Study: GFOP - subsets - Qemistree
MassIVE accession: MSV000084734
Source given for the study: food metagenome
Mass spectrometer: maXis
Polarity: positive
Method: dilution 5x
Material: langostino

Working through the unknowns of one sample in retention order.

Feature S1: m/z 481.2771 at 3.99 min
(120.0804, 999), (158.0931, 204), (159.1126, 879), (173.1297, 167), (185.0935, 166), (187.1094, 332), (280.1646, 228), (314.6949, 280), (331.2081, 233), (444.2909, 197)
Small ions: 120.0804 C8H10N+. Commonly read as 120.0804 (phenylalanine immonium), though other structures fit. No formula scored well. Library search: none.

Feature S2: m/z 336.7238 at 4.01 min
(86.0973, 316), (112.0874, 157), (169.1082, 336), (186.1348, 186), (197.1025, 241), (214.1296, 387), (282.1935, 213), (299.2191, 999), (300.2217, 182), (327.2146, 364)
No formula scored well. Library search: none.

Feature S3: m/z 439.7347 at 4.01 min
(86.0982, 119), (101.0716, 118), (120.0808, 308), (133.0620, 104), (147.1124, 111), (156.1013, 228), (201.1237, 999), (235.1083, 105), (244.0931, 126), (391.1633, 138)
Small ions: 147.1124 C6H15N2O2+, 120.0808 C8H10N+, 101.0716 C4H9N2O+. Commonly read as 120.0808 (phenylalanine immonium), though other structures fit. No formula scored well. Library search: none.

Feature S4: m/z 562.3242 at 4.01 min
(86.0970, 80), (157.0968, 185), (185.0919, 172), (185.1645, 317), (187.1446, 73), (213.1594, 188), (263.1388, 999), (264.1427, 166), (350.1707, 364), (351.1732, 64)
Small ions: 86.0970 C5H12N+. No formula scored well. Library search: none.

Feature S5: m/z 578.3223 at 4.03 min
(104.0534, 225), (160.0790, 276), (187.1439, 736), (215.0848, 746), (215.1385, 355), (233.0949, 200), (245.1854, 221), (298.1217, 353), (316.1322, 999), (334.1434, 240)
Tentative composition C25H48N5O8S+. Estimated probability 0.76.
Structure candidates for C25H47N5O8S [M+H]+, most likely first: CCC(C)C(NC(=O)C(CC(C)C)NC(=O)C(NC(=O)C(NC(=O)C(N)CCSC)C(C)O)C(C)O)C(=O)O (in silico), p=12%; CCC(C)C(N)C(=O)NC(C(=O)NC(CCSC)C(=O)NC(C(=O)NC(CC(C)C)C(=O)O)C(C)O)C(C)O (in silico), p=6%; something else, p=82%

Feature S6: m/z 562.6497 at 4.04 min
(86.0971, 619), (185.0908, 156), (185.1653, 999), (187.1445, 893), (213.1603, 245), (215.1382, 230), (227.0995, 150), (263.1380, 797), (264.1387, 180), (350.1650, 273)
Small ions: 86.0971 C5H12N+. Commonly read as 86.0971 (leucine or isoleucine immonium), though other structures fit. No formula scored well. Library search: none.

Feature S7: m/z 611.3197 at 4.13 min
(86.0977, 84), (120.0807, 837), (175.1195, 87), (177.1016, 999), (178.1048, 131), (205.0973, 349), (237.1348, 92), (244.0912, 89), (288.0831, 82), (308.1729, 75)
Likely formula C31H42N6O7 ([M+H]+, ion C31H43N6O7+). Estimated probability 0.75.
Structure candidates for C31H42N6O7 [M+H]+, most likely first: CC(C)CC(NC(=O)CNC(=O)C(C)NC(=O)C(Cc1ccccc1)NC(=O)CN)C(=O)NC(Cc1ccccc1)C(=O)O, p=30%; Cc1cc(C(N)=O)cc(C)c1CC(N)C(=O)NCC(=O)NCC(=O)NC(Cc1ccccc1)C(=O)NC(CC(C)C)C(=O)O, p=12%; CCC(C)C(NC(=O)CNC(=O)C(N)Cc1ccccc1)C(=O)NC(C)C(=O)NCC(=O)NC(Cc1ccccc1)C(=O)O, p=6%; CC(=O)Oc1ccc(CC(N)C(=O)NC(C)C(=O)NCC(=O)NC(Cc2ccccc2)C(=O)NC(CC(C)C)C(N)=O)cc1, p=3%; something else, p=49%

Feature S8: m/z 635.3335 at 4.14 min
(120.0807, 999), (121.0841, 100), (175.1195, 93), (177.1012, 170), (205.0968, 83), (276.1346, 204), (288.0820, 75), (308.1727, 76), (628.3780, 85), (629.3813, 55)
Small ions: 120.0807 C8H10N+. Commonly read as 120.0807 (phenylalanine immonium), though other structures fit. No formula scored well. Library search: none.

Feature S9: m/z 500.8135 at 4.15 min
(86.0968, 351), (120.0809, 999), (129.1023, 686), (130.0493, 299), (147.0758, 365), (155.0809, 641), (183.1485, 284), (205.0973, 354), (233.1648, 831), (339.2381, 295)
Small ions: 147.0758 C5H11N2O3+, 130.0493 C5H8NO3+, 129.1023 C6H13N2O+, 120.0809 C8H10N+, 86.0968 C5H12N+. Commonly read as 120.0809 (phenylalanine immonium), 86.0968 (leucine or isoleucine immonium), though other structures fit. No formula scored well. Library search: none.

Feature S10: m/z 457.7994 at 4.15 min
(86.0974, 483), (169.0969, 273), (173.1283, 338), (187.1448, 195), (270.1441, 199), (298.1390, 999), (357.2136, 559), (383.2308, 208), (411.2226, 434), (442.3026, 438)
No formula scored well. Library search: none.

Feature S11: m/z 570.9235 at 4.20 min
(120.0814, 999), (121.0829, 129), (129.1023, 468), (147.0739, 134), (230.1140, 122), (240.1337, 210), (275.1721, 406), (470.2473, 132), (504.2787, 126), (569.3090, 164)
Small ions: 129.1023 C6H13N2O+, 120.0814 C8H10N+. Commonly read as 120.0814 (phenylalanine immonium), though other structures fit. No formula scored well. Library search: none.

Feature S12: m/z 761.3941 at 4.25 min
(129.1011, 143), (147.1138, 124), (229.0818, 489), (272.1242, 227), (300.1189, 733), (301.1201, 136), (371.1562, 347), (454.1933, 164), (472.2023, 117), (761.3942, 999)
No formula scored well. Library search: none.

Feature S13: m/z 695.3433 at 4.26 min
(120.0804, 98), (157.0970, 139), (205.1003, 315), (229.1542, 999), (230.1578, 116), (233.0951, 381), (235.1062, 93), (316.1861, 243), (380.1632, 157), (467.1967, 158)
Small ions: 157.0970 C7H13N2O2+, 120.0804 C8H10N+. No formula scored well. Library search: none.

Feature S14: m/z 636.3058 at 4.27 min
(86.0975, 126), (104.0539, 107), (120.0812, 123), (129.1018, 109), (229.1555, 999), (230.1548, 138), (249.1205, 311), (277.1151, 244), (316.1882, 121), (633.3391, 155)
Small ions: 120.0812 C8H10N+. No formula scored well. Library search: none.

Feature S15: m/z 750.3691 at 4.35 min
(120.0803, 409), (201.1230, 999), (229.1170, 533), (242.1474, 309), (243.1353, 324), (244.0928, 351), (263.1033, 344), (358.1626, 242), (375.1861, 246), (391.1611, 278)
Main product ions: 244.0928 C9H14N3O5+, 201.1230 C9H17N2O3+, 120.0803 C8H10N+. Tentative composition C34H52N7O12+. Estimated probability 0.54.

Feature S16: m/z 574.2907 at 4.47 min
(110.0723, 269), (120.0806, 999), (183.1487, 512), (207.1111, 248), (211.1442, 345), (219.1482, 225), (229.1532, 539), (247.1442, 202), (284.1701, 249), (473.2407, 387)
Small ions: 120.0806 C8H10N+. Commonly read as 120.0806 (phenylalanine immonium), though other structures fit. No formula scored well. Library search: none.

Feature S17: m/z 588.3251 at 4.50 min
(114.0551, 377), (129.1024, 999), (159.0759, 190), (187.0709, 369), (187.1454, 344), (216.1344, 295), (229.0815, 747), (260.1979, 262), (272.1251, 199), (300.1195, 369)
Small ions: 159.0759 C6H11N2O3+, 129.1024 C6H13N2O+, 114.0551 C5H8NO2+. No formula scored well. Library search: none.

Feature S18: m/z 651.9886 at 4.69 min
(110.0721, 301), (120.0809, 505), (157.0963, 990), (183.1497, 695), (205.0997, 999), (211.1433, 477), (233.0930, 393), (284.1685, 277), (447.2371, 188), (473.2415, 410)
Small ions: 120.0809 C8H10N+. Commonly read as 120.0809 (phenylalanine immonium), though other structures fit. No formula scored well. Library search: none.

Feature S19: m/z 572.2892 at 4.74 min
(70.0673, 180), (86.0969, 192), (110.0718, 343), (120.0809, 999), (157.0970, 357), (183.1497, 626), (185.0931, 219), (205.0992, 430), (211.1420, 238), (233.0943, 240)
Small ions: 157.0970 C7H13N2O2+, 120.0809 C8H10N+, 86.0969 C5H12N+. Commonly read as 120.0809 (phenylalanine immonium), 86.0969 (leucine or isoleucine immonium), though other structures fit. No formula scored well. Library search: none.

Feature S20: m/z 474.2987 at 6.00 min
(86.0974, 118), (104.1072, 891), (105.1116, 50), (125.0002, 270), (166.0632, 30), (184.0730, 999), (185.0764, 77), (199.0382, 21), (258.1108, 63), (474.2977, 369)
Tentative composition C24H45NO6P+. Estimated probability 0.74.

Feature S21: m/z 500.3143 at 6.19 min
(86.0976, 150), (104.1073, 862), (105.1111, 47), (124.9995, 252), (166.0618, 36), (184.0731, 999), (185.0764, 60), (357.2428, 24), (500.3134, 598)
Ion formula C26H47NO6P+; adduct and structure open. Likely class: Glycerophospholipids. Estimated probability 0.97.

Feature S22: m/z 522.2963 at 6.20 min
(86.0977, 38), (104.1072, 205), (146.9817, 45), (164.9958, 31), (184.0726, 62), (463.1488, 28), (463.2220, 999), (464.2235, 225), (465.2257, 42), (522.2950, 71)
Precursor loses C3H9N to 463.2220. A weak lead: LPC O-18:5, C26H46NO6P, [M+Na]+. This ion alone may not settle the call. Estimated probability 0.65.

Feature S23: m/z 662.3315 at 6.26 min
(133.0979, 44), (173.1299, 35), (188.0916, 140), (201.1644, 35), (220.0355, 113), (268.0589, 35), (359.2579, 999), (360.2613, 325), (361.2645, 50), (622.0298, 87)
Main product ions: 359.2579 C23H35O3+, 188.0916 C8H14NO4+. Likely formula C31H52NO12P ([M+H]+, ion C31H53NO12P+). Estimated probability 0.90.
Structure candidates for C31H52NO12P [M+H]+, most likely first: CCC=CCC=CCC=CCC=CCC=CCCCC(=O)OC(CO)COP(=O)(O)OCCNCC1(O)OCC(O)C(O)C1O (in silico), p=18%; CCC=CCC=CCC=CCC=CCC=CCCCC(=O)OCC(O)COP(=O)(O)OCCNCC1(O)OCC(O)C(O)C1O (in silico), p=5%; something else, p=77%

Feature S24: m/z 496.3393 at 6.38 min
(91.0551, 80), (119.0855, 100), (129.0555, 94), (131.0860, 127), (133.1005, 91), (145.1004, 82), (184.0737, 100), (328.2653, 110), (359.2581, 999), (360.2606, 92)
Small ions: 145.1004 C11H13+, 133.1005 C10H13+, 131.0860 C10H11+, 119.0855 C9H11+. No formula scored well. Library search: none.

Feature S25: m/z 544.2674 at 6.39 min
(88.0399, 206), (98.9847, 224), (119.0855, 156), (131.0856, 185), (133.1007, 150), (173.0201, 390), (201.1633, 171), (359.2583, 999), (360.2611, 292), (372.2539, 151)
Main product ions: 359.2583 C23H35O3+, 173.0201 C3H10O6P+, 98.9847 H4O4P+. A weak lead: LPS 20:5, C26H42NO9P, [M+H]+. Estimated probability 0.67.

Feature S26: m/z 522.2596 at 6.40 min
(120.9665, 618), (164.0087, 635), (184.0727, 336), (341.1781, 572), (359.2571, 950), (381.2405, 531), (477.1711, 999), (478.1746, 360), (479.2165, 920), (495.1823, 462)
Precursor loses C2H8NO4P to 381.2405. Ion formula C25H42NNaO7P+; adduct and structure open. This ion alone may not settle the call. Estimated probability 0.95.

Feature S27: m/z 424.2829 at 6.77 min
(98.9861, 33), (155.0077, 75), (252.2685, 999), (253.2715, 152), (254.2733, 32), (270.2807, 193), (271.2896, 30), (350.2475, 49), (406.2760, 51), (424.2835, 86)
Candidate ion formulas, none certain: C20H43NO6P+, score 0.57; C27H38NO3+, score 0.15. If right, neutral C20H42NO6P, [M+H]+. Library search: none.

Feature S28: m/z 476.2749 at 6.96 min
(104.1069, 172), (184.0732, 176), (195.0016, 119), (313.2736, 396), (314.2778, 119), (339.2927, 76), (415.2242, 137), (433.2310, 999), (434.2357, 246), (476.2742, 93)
A weak lead: LPE 16:0, C21H44NO7P, [M+Na]+. A better scan would help confirm this. Estimated probability 0.57.

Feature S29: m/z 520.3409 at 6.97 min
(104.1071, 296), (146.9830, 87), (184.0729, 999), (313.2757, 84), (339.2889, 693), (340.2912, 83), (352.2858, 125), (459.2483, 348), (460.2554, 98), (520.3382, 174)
Main product ions: 339.2889 C21H39O3+, 104.1071 C5H14NO+. A weak lead: LPC 18:2, C26H50NO7P, [M+H]+. Estimated probability 0.59.

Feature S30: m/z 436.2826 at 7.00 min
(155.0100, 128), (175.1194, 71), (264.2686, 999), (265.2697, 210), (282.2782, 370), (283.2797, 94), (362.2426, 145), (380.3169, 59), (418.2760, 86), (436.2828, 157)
Tentative composition C21H43NO6P+. Estimated probability 0.67.

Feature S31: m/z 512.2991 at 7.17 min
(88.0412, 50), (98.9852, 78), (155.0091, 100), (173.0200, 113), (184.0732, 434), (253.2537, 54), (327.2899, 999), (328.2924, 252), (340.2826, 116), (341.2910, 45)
Fragments: 327.2899 C20H39O3+, 253.2537 C17H33O+, 173.0200 C3H10O6P+. Probably LPS 17:0, C23H46NO9P, as [M+H]+. Estimated probability 0.73.

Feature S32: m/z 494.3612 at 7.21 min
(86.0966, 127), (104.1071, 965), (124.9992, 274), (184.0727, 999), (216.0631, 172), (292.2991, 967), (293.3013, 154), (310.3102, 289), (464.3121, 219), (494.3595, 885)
Likely formula C25H52NO6P ([M+H]+, ion C25H53NO6P+). Likely class: Glycerophospholipids. Estimated probability 0.97.

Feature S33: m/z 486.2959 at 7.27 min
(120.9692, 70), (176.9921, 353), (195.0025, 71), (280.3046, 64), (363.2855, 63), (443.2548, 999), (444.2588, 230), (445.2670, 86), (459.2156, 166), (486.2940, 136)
Main product ions: 445.2670 C21H43NaO6P+, 443.2548 C21H41NaO6P+, 363.2855 C21H40NaO3+, 195.0025 C3H9NaO6P+, 176.9921 C3H7NaO5P+, 120.9692 C2H2O4P+. A weak lead: LPE O-18:2, C23H46NO6P, [M+Na]+. Estimated probability 0.61.

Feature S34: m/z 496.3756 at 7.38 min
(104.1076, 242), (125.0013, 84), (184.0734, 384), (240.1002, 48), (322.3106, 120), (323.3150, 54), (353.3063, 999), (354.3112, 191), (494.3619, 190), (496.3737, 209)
A weak lead: LPC O-17:0, C25H54NO6P, [M+H]+. Estimated probability 0.60.
